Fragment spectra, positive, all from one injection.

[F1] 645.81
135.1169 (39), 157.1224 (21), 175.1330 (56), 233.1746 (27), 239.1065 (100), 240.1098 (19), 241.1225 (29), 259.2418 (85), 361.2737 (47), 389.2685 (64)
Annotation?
No confident match or formula. Eluted at 56.7 min.

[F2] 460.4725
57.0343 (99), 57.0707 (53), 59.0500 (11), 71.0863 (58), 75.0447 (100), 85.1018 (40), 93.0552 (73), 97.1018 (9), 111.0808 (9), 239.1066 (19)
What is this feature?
Fragments with one fitting formula: 111.0808 C7H11O+, 97.1018 C7H13+, 93.0552 C3H9O3+, 85.1018 C6H13+, 75.0447 C3H7O2+, 71.0863 C5H11+, 59.0500 C3H7O+. Eluted at 56.7 min.

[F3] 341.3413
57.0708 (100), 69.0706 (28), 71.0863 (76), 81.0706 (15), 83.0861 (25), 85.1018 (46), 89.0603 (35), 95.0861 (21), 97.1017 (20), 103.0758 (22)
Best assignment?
Fragments with one fitting formula: 103.0758 C5H11O2+, 97.1017 C7H13+, 95.0861 C7H11+, 89.0603 C4H9O2+, 85.1018 C6H13+, 83.0861 C6H11+, 81.0706 C6H9+, 71.0863 C5H11+, 69.0706 C5H9+. Often a marker: 89.0603 (polyethylene glycol unit); isomers are possible. Eluted at 56.8 min.

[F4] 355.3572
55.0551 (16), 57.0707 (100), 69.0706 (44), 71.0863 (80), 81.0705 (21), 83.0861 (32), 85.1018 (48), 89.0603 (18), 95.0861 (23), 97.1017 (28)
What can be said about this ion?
Fragments with one fitting formula: 97.1017 C7H13+, 95.0861 C7H11+, 89.0603 C4H9O2+, 85.1018 C6H13+, 83.0861 C6H11+, 81.0705 C6H9+, 71.0863 C5H11+, 69.0706 C5H9+. Often a marker: 89.0603 (polyethylene glycol unit); isomers are possible. Eluted at 56.8 min.

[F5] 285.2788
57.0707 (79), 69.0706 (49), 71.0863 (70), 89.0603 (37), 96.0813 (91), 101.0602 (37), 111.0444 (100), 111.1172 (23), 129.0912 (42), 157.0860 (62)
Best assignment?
Fragments with one fitting formula: 129.0912 C7H13O2+, 111.1172 C8H15+, 101.0602 C5H9O2+, 89.0603 C4H9O2+, 71.0863 C5H11+, 69.0706 C5H9+. Often a marker: 89.0603 (polyethylene glycol unit); isomers are possible. Eluted at 56.8 min.

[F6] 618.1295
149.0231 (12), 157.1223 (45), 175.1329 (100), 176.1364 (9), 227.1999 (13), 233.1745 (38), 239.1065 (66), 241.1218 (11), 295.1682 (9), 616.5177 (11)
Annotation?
Not annotated. Eluted at 56.9 min.

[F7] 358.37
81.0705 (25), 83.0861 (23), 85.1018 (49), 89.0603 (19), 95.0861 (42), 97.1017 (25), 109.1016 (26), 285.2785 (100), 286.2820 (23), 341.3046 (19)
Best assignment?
Fragments with one fitting formula: 109.1016 C8H13+, 97.1017 C7H13+, 95.0861 C7H11+, 89.0603 C4H9O2+, 85.1018 C6H13+, 83.0861 C6H11+, 81.0705 C6H9+. Often a marker: 89.0603 (polyethylene glycol unit); isomers are possible. Eluted at 56.9 min.

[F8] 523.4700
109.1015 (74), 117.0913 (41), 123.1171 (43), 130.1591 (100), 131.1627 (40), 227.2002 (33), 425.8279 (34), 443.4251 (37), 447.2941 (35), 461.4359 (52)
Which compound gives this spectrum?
Fragments with one fitting formula: 130.1591 C8H20N+, 123.1171 C9H15+, 117.0913 C6H13O2+, 109.1015 C8H13+. Eluted at 56.9 min.

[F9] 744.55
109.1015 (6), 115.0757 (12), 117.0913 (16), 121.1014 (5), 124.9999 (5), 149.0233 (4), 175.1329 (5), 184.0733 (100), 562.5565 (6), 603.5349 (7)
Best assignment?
Fragments with one fitting formula: 121.1014 C9H13+, 117.0913 C6H13O2+, 115.0757 C6H11O2+, 109.1015 C8H13+. Eluted at 57.0 min.

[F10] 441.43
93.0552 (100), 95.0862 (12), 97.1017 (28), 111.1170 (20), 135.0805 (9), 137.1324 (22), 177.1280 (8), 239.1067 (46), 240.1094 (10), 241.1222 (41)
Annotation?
Fragments with one fitting formula: 111.1170 C8H15+, 97.1017 C7H13+, 95.0862 C7H11+, 93.0552 C3H9O3+. Eluted at 57.0 min.

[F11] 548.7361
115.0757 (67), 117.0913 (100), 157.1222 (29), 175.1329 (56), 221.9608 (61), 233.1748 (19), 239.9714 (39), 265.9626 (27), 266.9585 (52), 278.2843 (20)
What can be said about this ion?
Fragments with one fitting formula: 117.0913 C6H13O2+, 115.0757 C6H11O2+. Eluted at 57.0 min.

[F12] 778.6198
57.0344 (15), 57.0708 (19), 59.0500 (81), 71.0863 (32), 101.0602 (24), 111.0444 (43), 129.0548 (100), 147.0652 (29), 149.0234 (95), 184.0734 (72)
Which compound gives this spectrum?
Fragments with one fitting formula: 129.0548 C6H9O3+, 111.0444 C6H7O2+, 101.0602 C5H9O2+, 71.0863 C5H11+, 59.0500 C3H7O+. Eluted at 57.0 min.

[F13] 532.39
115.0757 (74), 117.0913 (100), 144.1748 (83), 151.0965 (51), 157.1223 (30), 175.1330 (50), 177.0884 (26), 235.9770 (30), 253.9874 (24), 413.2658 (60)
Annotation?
Fragments with one fitting formula: 117.0913 C6H13O2+, 115.0757 C6H11O2+. Eluted at 57.0 min.

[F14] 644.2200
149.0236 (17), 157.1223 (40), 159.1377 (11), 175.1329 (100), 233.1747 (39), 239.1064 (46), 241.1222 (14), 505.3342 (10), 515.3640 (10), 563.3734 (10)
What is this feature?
Unknown. Eluted at 57.0 min.

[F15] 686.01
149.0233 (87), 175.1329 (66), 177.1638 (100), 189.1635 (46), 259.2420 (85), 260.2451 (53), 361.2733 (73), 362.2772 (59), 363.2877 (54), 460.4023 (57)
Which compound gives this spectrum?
No confident match or formula. Eluted at 57.0 min.

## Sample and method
Sample origin: Theonella swinhoei
Instrument: Q Exactive
Run details: material: whole sponge; strain: yellow chemotype
Dataset: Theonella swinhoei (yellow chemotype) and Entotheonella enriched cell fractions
